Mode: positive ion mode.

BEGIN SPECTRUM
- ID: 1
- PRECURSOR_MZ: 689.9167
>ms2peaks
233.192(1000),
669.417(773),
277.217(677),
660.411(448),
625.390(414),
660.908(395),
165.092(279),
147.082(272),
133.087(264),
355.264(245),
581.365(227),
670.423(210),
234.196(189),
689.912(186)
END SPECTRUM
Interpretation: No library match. No formula scored well. Eluted at 8.9 min.

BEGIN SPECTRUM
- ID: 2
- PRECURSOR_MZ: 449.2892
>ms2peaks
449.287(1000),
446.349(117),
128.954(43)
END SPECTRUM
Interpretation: Best ion formula, uncertain: C24H42NaO6+. Another ion of the same compound would help confirm this. Eluted at 8.2 min.

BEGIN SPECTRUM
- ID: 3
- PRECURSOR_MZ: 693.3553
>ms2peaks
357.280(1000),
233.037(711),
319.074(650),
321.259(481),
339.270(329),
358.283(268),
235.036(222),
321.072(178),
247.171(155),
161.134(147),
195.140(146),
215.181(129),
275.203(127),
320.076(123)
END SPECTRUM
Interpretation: C41H54ClO7+; most likely C41H53ClO7 as [M+H]+. No structure assigned. Estimated probability 0.86. Eluted at 8.5 min.
Assigned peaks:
  161.134 = C12H17+
  195.140 = C12H19O2+
  215.181 = C16H23+
  233.037 = C13H10ClO2+
  247.171 = C16H23O2+
  275.203 = C18H27O2+
  319.074 = C17H16ClO4+
  339.270 = C24H35O+
  357.280 = C24H37O2+
Candidates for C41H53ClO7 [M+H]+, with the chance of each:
  CC(CCC(=O)O)C1CCC2C3C(O)CC4CC(OC(=O)C(C)(C)Oc5ccc(C(=O)c6ccc(Cl)cc6)cc5)CCC4(C)C3CCC12C (in silico) 19%
  none of these 81%

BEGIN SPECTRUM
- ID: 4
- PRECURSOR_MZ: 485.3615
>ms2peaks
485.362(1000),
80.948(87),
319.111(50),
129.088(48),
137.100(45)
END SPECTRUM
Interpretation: Composition C29H50NaO4+; not identified further. Another ion of the same compound would help confirm this. Eluted at 8.1 min.

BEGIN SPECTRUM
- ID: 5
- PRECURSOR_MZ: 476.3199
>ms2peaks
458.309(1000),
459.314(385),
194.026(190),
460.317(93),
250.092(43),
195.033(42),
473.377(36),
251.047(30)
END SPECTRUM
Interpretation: Best ion formula, uncertain: C28H46NO3S+. Estimated probability 0.53. Eluted at 8.6 min.
Assigned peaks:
  250.092 = C13H16NO2S+
  458.309 = C28H44NO2S+ (loss of H2O)

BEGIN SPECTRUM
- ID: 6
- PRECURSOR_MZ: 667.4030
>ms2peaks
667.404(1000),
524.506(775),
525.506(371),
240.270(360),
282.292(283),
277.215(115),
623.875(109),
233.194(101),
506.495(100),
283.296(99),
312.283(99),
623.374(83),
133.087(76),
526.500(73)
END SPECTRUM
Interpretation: Best ion formula, uncertain: C34H60NaO11+. Another ion of the same compound would help confirm this. Eluted at 8.9 min.

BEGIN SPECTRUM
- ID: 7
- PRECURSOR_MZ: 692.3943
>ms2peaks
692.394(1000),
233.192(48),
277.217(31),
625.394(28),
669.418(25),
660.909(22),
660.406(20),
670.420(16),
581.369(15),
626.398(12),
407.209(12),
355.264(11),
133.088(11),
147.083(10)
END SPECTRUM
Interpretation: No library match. No formula scored well. Eluted at 8.9 min.

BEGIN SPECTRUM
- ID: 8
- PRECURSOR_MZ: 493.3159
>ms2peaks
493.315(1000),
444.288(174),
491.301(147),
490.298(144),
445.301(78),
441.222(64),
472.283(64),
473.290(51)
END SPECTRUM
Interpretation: Best ion formula, uncertain: C26H46NaO7+. Another ion of the same compound would help confirm this. Eluted at 8.3 min.

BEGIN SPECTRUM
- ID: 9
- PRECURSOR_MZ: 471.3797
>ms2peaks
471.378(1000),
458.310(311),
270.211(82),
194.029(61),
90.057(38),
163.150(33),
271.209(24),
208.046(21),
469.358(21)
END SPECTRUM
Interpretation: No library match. No formula scored well. Small ions: 163.150 C12H19+, 90.057 C3H8NO2+. Eluted at 8.7 min.

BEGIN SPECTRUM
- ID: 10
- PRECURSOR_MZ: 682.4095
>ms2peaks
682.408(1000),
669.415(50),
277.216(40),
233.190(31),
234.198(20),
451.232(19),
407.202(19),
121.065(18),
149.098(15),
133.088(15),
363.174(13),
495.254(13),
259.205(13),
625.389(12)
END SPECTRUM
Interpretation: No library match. No formula scored well. Small ions: 149.098 C10H13O+. Eluted at 8.9 min.

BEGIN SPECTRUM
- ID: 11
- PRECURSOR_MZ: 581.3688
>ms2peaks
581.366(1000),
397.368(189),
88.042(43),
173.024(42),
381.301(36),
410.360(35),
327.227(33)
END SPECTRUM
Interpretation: C30H54NaO9+; most likely C30H54O9 as [M+Na]+. No structure assigned. Another ion of the same compound would help confirm this. Estimated probability 0.73. Eluted at 8.4 min.
Assigned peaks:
  397.368 = C25H49O3+
  410.360 = C29H46O+•
  581.366 = precursor

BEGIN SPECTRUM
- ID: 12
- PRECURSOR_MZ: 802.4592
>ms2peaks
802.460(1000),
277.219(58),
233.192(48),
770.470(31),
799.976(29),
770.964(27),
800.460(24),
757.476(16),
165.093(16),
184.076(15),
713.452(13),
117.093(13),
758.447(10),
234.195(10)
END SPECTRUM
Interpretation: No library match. No formula scored well. Small ions: 117.093 C6H13O2+. Eluted at 8.8 min.

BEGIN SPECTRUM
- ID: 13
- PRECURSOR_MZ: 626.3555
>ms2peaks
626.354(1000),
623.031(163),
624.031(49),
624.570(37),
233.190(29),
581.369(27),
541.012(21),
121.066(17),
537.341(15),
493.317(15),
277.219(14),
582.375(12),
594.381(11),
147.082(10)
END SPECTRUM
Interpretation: Best ion formula, uncertain: C32H52NO11+. This scan alone may not settle the call. Eluted at 9.0 min.

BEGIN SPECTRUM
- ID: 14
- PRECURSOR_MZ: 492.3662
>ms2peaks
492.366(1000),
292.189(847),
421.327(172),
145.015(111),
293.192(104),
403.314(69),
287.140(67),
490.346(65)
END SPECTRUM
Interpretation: C27H51NNaO5+; most likely C27H51NO5 as [M+Na]+. No structure assigned. Likely class: Carboxylic acids and derivatives. Estimated probability 0.77. Eluted at 8.5 min.
Assigned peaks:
  145.015 = C5H5O5+
  292.189 = C15H27NNaO3+
  492.366 = precursor

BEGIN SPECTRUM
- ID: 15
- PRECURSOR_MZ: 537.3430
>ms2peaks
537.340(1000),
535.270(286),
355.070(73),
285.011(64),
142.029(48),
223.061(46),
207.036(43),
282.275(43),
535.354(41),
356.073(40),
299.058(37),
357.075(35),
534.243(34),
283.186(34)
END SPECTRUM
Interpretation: Best ion formula, uncertain: C28H50NaO8+. Another ion of the same compound would help confirm this. Eluted at 8.3 min.

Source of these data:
Species: Homo sapiens
Instrument: maXis
Preparation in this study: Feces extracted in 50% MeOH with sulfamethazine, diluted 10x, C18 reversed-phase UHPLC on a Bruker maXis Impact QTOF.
Method: C18 RP-UHPLC, Bruker maXis Impact
Extract: 50% methanol
Clinical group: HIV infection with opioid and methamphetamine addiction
Material: feces
Treatment: with buffer
Project: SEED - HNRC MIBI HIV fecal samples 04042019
